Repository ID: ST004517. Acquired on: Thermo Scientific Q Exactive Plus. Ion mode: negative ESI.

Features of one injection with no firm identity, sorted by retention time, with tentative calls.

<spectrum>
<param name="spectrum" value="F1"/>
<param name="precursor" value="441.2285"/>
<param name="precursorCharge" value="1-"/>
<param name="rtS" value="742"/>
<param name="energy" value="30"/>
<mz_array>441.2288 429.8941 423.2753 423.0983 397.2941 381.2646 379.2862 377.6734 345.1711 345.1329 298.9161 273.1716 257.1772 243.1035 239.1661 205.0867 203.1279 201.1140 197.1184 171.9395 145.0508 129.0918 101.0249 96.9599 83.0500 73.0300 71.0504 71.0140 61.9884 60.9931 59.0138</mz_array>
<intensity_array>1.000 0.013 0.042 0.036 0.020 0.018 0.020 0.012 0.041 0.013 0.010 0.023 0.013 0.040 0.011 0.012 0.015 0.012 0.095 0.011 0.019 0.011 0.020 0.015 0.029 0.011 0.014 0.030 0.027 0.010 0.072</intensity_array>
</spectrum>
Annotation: Tentative composition C26H33O6-. Confidence 0.68.
Assigned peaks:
  59.0138: C2H3O2-
  60.9931: CHO3-
  71.0140: C3H3O2-
  71.0504: C4H7O-
  73.0300: C3H5O2-
  83.0500: C5H7O-
  101.0249: C4H5O3-
  129.0918: C7H13O2-
  145.0508: C6H9O4-
  197.1184: C11H17O3-
  201.1140: C10H17O4-
  203.1279: C10H19O4-
  205.0867: C12H13O3-
  239.1661: C14H23O3-
  243.1035: C15H15O3- (C11H18O3 lost)
  273.1716: C14H25O5- (C12H8O lost)
  345.1329: C19H21O6- (C7H12 lost)
  345.1711: C20H25O5- (C6H8O lost)
  441.2288: C26H33O6- precursor

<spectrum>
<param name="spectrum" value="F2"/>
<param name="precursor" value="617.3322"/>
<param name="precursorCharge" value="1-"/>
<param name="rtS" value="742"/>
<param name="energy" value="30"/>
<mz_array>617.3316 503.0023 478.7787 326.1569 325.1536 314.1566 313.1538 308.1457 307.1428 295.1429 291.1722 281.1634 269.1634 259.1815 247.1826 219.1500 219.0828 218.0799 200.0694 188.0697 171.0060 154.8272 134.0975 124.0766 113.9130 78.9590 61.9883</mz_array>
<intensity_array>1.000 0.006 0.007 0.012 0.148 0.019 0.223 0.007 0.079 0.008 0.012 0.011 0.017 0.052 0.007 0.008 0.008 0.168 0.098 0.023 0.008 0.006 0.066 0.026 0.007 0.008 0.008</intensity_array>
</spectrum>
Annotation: [M+Na-2H]- of C33H48N4O6; best candidate, uncertain: Stercobilinogen, CCC1C(=O)NC(Cc2[nH]c(Cc3[nH]c(CC4NC(=O)C(C)C4CC)c(C)c3CCC(=O)O)c(CCC(=O)O)c2C)C1C. This ion alone may not settle the call. Confidence 0.68.
Assigned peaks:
  124.0766: C7H10NO-
  134.0975: C9H12N-
  188.0697: C9H11NNaO2-
  200.0694: C10H11NNaO2-
  218.0799: C10H13NNaO3-
  259.1815: C16H23N2O-
  269.1634: C15H22N2NaO-
  281.1634: C16H22N2NaO-
  307.1428: C17H20N2NaO2-
  313.1538: C16H22N2NaO3-
  325.1536: C17H22N2NaO3-
  617.3316: C33H46N4NaO6- precursor

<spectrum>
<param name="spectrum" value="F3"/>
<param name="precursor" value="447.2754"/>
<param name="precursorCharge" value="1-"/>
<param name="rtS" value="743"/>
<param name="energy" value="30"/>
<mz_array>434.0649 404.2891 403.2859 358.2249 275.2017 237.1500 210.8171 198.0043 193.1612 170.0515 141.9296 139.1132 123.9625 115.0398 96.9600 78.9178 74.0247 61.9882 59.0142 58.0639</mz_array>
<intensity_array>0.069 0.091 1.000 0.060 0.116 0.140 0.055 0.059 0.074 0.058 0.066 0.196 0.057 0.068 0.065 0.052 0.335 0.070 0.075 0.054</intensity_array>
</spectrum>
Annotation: Neutral losses: CO2 to 403.2859.

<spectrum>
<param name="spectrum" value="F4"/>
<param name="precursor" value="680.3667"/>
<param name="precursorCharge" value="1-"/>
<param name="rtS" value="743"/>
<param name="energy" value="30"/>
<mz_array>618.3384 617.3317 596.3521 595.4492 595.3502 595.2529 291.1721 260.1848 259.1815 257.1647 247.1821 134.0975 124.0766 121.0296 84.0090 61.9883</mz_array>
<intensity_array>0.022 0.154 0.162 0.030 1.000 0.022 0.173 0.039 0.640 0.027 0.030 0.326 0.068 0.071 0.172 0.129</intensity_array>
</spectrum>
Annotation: Not annotated.

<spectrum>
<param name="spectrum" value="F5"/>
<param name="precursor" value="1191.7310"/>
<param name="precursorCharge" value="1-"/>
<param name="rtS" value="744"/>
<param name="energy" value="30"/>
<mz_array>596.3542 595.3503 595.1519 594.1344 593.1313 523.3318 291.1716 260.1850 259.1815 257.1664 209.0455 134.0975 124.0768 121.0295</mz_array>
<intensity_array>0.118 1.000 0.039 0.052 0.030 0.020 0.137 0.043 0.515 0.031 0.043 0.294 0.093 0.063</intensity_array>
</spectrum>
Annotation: Not annotated.

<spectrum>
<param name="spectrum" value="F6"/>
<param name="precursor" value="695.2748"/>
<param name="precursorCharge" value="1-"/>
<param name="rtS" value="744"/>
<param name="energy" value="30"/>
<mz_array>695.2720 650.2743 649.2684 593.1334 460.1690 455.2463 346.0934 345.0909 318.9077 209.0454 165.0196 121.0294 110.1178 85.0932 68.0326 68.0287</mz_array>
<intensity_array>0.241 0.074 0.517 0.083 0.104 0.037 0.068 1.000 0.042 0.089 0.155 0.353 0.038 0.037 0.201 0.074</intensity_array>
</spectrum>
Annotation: Neutral losses: CH2O2 to 649.2684. Candidate ion formulas, none certain: C37H44ClN2O9-, score 0.10.

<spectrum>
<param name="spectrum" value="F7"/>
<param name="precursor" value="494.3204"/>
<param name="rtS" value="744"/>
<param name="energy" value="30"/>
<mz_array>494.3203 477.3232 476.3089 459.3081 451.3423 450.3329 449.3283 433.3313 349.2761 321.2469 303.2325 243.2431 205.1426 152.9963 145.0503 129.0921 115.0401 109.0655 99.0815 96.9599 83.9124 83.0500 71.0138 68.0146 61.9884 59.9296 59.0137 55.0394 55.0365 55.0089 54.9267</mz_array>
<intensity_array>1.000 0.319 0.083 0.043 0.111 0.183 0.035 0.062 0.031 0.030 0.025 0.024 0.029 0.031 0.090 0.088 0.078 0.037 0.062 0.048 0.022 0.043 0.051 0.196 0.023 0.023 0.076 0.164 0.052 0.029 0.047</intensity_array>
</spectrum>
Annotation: Tentative composition C28H45O7-. What was isolated is the M+1 isotope of that ion.

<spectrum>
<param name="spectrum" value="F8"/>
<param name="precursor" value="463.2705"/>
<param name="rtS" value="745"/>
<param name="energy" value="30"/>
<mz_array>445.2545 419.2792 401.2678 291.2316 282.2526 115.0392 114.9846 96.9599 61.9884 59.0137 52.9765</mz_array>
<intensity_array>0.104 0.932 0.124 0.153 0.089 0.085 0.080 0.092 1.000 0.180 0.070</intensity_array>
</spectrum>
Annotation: Neutral losses: CO2 to 419.2792.

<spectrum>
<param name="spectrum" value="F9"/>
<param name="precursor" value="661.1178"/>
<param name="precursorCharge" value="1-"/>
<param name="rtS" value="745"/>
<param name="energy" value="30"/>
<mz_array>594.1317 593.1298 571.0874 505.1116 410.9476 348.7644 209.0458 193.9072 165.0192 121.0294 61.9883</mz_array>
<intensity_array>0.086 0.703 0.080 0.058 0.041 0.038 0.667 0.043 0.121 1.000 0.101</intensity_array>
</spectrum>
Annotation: Tentative composition C31H26NaO15-. This ion alone may not settle the call. Confidence 0.62.
Assigned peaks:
  121.0294: C7H5O2-
  165.0192: C8H5O4-
  209.0458: C10H9O5-

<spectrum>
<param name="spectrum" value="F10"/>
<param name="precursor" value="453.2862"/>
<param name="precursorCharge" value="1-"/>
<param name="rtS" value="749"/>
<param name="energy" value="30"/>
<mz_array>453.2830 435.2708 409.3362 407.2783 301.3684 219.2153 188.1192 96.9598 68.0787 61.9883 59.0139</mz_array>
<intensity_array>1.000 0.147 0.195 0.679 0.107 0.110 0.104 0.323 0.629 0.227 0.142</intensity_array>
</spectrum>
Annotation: Composition C25H41O7-; not identified further.

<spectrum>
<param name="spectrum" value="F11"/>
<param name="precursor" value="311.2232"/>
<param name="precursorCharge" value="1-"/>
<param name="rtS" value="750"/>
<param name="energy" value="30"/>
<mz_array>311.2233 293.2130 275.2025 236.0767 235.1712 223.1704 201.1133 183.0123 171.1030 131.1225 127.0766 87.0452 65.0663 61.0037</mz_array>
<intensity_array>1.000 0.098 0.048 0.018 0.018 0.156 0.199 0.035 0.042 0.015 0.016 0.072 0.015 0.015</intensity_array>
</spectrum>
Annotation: Ion C18H31O4-, likely [M-H]- of C18H32O4; structure open. Confidence 0.97.
Assigned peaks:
  87.0452: C4H7O2-
  127.0766: C7H11O2- (C11H20O2 lost)
  171.1030: C9H15O3- (C9H16O lost)
  201.1133: C10H17O4- (C8H14 lost)
  223.1704: C14H23O2- (C4H8O2 lost)
  235.1712: C15H23O2- (C3H8O2 lost)
  275.2025: C18H27O2- (2 H2O lost)
  293.2130: C18H29O3- (H2O lost)
  311.2233: C18H31O4- precursor

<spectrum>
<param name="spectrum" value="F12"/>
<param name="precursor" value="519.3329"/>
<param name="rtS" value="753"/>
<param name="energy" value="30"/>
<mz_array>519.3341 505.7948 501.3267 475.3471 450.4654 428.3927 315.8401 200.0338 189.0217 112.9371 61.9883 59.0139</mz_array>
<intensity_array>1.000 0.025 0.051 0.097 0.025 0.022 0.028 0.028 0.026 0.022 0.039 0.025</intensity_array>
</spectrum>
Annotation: Tentative composition C30H47O7-.

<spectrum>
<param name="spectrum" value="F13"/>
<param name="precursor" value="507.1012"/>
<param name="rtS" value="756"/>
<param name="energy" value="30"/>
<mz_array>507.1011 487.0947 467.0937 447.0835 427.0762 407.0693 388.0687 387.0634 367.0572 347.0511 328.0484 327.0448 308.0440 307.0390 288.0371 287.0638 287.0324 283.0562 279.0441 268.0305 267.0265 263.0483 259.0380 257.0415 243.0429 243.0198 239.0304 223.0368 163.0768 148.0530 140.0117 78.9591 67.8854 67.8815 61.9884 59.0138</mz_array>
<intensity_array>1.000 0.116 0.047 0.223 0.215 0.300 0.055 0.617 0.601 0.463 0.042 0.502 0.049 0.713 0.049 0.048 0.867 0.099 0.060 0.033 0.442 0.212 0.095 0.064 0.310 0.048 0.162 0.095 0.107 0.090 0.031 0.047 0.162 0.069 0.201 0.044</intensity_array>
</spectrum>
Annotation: Neutral losses: HF to 487.0947.

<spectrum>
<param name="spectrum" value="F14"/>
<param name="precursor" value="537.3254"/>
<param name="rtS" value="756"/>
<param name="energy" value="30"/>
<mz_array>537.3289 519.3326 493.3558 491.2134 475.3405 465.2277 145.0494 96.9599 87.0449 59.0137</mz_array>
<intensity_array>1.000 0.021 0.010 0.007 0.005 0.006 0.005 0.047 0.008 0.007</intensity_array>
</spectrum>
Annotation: Unknown.

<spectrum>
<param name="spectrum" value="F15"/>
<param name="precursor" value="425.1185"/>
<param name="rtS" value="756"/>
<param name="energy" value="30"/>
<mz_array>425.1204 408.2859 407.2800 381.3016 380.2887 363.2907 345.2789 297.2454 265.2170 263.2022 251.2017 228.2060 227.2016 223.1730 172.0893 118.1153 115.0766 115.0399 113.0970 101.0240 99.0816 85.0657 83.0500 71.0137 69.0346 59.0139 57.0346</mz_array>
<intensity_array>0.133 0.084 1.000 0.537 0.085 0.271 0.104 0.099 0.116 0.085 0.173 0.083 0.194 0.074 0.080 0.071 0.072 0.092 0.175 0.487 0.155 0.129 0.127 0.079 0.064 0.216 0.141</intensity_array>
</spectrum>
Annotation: Unknown. The spectrum may be mixed.

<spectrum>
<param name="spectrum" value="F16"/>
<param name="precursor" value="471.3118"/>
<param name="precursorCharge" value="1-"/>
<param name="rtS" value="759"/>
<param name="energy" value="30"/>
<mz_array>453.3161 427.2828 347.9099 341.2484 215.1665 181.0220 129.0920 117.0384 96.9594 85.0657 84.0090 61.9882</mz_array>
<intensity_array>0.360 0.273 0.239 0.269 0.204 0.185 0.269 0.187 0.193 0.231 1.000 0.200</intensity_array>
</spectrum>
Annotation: Tentative composition C24H44ClN4O3-. This ion alone may not settle the call. Confidence 0.75. The spectrum may be mixed.
Assigned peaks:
  84.0090: C3H2NO2-
  85.0657: C5H9O-
  129.0920: C7H13O2-
  341.2484: C18H34ClN4- (C6H10O3 lost)
  427.2828: C22H40ClN4O2- (C2H4O lost)
